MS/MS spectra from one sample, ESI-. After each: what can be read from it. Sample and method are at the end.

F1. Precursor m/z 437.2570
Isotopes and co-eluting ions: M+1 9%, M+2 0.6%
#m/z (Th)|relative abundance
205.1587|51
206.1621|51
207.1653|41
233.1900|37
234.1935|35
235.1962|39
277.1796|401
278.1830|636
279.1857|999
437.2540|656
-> Ion formula probably C23H35N2O6-. What was isolated is the M+2 isotope of that ion. Observed at 9.8 min. Energy setting: 35.

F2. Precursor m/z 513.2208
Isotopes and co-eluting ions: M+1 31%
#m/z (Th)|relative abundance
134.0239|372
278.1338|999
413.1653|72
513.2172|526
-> Tentatively CC(C)c1c(C(=O)Nc2ccccc2)c(-c2ccccc2)c(-c2ccc(F)cc2)n1CCC(O)CC(=O)O or a related isomer (C31H31FN2O4, [M-H]-). Observed at 9.8 min. Energy setting: 35.

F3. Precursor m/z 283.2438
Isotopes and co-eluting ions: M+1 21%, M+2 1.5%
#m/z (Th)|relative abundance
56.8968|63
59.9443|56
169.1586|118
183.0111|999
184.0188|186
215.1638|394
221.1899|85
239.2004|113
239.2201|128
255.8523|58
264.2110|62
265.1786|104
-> The ion is C21H31-. May be an in-source fragment. Observed at 9.8 min. Energy setting: 35.

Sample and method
Source: Homo sapiens
MS platform: Thermo Fusion Tribrid Orbitrap
Preparation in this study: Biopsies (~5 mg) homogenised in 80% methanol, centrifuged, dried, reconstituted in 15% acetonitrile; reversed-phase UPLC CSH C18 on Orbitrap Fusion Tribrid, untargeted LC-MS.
Sample: treatment: before FMT-AID; clinical group: ulcerative colitis; material: colon biopsy; sample source: Biopsy; chromatography: Reversed phase; ACQUITY UPLC CSH C18 (100 x 1 mm, 1.7 um)
Dataset: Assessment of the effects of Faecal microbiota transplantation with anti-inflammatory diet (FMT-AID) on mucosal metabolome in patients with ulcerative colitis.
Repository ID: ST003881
